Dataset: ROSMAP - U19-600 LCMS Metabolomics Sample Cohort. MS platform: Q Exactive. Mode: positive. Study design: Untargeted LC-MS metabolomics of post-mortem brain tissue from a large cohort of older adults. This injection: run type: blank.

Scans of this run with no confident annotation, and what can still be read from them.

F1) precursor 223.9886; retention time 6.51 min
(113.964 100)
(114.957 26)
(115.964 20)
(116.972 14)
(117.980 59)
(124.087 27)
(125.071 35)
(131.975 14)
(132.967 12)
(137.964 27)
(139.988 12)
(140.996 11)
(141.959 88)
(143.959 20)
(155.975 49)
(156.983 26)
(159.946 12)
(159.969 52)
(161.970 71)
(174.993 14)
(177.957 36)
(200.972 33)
Likely inorganic or metal-containing ion. Confidence 0.80.

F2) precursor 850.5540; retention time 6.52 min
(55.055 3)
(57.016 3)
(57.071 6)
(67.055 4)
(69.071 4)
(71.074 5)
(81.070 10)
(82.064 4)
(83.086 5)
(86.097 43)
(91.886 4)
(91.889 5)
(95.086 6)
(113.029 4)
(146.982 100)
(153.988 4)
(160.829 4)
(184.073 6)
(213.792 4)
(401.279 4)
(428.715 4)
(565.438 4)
No formula scored well. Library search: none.

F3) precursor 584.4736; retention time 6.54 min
(87.045 4)
(89.060 100) [C4H9O2+]
(90.064 6)
(90.977 3)
(100.041 3)
(104.956 3)
(106.103 3)
(133.086 61) [C6H13O3+]
(177.112 14) [C8H17O4+]
(196.970 4)
(226.222 4)
(283.176 5) [C12H27O7+]
(371.229 10) [C16H35O9+]
(443.178 4)
(471.104 4)
(482.705 4)
[M+NH4]+ of C30H62O9; a weak lead is CCCCCCCCCCCCCCOCCOCCOCCOCCOCCOCCOCCOCCO or something close to it. Likely class: Organooxygen compounds. Confidence 0.59.
Possible structures for C30H62O9 [M+NH4]+ (probability): CCCCCCCCCCCCCCOCCOCCOCCOCCOCCOCCOCCOCCO (0.59) | none of these (0.41)

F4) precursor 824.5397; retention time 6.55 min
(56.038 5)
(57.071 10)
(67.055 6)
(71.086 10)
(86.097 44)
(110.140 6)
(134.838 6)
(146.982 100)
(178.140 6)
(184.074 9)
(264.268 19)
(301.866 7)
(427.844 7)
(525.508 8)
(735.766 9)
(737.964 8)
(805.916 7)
No formula scored well. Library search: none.

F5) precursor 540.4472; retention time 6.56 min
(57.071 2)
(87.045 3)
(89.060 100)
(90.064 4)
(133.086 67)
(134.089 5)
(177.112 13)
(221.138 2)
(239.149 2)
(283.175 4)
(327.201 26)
[M+NH4]+ of C28H58O8; a weak lead is CCCCCCCCCCCCCCOCCOCCOCCOCCOCCOCCOCCO or something close to it. Likely class: Organooxygen compounds. Confidence 0.60.
Possible structures for C28H58O8 [M+NH4]+ (probability): CCCCCCCCCCCCCCOCCOCCOCCOCCOCCOCCOCCO (0.60) | none of these (0.40)

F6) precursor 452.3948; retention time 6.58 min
(57.071 2)
(71.086 2)
(89.060 100)
(90.064 5)
(90.977 3)
(133.086 68)
(134.089 5)
(151.097 7) [C6H15O4+]
(177.112 8)
(195.123 5) [C8H19O5+]
(239.149 62) [C10H23O6+]
(240.152 8)
[M+NH4]+ of C24H50O6; probably CCCCCCCCCCCCCCOCCOCCOCCOCCOCCO or a near isomer. Likely class: Organooxygen compounds. Confidence 0.74.
Possible structures for C24H50O6 [M+NH4]+ (probability): CCCCCCCCCCCCCCOCCOCCOCCOCCOCCO (0.74) | none of these (0.26)

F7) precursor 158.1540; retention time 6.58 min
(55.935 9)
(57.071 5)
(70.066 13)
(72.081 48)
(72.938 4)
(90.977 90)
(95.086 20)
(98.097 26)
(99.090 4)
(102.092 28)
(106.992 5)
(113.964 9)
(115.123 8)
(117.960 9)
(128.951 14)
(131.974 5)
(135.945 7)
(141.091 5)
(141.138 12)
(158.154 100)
C9H20NO+; most likely C9H19NO as [M+H]+. No structure assigned.

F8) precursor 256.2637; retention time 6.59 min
(80.948 6)
(88.076 15) [C4H10NO+]
(91.887 13)
(102.092 5) [C5H12NO+]
(130.123 4) [C7H16NO+]
(256.263 100) [C16H34NO+ (precursor)]
C16H34NO+; most likely C16H33NO as [M+H]+. No structure assigned. Confidence 0.83.

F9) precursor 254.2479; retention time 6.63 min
(55.055 21) [C4H7+]
(57.071 26) [C4H9+]
(60.045 12) [C2H6NO+]
(69.071 29) [C5H9+]
(71.086 16) [C5H11+]
(83.086 42) [C6H11+]
(83.945 8)
(88.076 9) [C4H10NO+]
(97.102 31) [C7H13+]
(111.117 14) [C8H15+]
(114.091 8) [C6H12NO+]
(125.132 8) [C9H17+]
(131.043 7)
(178.814 7)
(195.212 7) [C14H27+]
(199.175 8)
(212.237 34) [C14H30N+]
(213.241 9)
(219.210 10)
(238.069 8)
(248.101 7)
(254.248 100) [C16H32NO+ (precursor)]
C16H32NO+; most likely C16H31NO as [M+H]+. No structure assigned. Confidence 0.78.

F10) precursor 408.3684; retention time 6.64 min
(71.086 2)
(89.060 94)
(90.064 5)
(91.889 2)
(107.071 6) [C4H11O3+]
(133.086 47)
(134.090 4)
(151.097 10) [C6H15O4+]
(177.112 8)
(195.123 100) [C8H19O5+]
(196.126 10)
[M+NH4]+ of C22H46O5; a weak lead is 2-[2-[2-(2-tetradecoxyethoxy)ethoxy]ethoxy]ethanol, CCCCCCCCCCCCCCOCCOCCOCCOCCO or something close to it. Likely class: Organooxygen compounds. Confidence 0.64.
Possible structures for C22H46O5 [M+NH4]+ (probability): 2-[2-[2-(2-tetradecoxyethoxy)ethoxy]ethoxy]ethanol, CCCCCCCCCCCCCCOCCOCCOCCOCCO (0.64) | none of these (0.36)

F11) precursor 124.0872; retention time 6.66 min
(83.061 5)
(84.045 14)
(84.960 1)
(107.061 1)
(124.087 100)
Composition C6H10N3+; not identified further.

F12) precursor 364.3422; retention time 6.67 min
(71.086 3)
(80.948 4)
(89.060 81)
(90.064 2)
(90.977 4)
(107.071 4)
(133.086 11)
(151.097 100) [C6H15O4+]
(152.100 8)
(184.074 3)
(263.327 2)
(264.269 2)
[M+NH4]+ of C20H42O4; a weak lead is 2-[2-(2-tetradecoxyethoxy)ethoxy]ethanol, CCCCCCCCCCCCCCOCCOCCOCCO or something close to it. Confidence 0.58.
Possible structures for C20H42O4 [M+NH4]+ (probability): 2-[2-(2-tetradecoxyethoxy)ethoxy]ethanol, CCCCCCCCCCCCCCOCCOCCOCCO (0.58) | none of these (0.42)

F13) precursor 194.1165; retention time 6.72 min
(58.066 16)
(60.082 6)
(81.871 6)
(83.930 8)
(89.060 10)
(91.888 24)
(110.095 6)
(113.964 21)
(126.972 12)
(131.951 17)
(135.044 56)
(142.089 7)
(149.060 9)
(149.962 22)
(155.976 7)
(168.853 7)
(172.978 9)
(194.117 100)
Precursor loses C2H7N to 149.060, C3H9N to 135.044. No formula scored well. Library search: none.

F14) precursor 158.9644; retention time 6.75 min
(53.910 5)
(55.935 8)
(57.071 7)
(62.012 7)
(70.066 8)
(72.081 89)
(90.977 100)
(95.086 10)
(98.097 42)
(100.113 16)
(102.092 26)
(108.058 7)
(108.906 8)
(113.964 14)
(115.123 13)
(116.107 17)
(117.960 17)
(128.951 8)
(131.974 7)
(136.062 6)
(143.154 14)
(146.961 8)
Likely inorganic or metal-containing ion. A better scan would help confirm this. Confidence 0.78.

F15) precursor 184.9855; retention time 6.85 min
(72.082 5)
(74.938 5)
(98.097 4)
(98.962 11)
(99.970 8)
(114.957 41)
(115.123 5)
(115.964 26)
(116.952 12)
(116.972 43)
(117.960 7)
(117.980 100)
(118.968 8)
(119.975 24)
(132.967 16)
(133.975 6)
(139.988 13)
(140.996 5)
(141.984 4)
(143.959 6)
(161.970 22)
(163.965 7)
Likely inorganic or metal-containing ion. A better scan would help confirm this. Confidence 0.78.
